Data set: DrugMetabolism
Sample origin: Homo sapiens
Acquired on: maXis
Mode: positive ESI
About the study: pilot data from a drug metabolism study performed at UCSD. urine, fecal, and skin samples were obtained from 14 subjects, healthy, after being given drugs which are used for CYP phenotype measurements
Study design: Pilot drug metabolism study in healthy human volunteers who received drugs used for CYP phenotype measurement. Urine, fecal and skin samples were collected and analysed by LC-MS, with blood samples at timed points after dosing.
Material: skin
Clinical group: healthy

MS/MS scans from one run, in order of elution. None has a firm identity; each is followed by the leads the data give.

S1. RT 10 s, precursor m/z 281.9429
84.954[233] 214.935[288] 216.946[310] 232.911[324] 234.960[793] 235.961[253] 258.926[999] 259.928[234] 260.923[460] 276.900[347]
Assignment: Reads as inorganic or metal-containing ion. (p = 0.80)

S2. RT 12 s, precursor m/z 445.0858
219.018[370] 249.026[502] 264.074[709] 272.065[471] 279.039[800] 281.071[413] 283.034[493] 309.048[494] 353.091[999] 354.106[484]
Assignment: Reads as metal adduct ion. A better scan would help confirm this. (p = 0.84)

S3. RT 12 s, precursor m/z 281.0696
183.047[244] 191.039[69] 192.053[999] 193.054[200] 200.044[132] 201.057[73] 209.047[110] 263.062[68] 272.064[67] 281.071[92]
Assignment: Probably not a sample metabolite as such: calcium adduct ion, CaC12H17O5+. (p = 0.55)
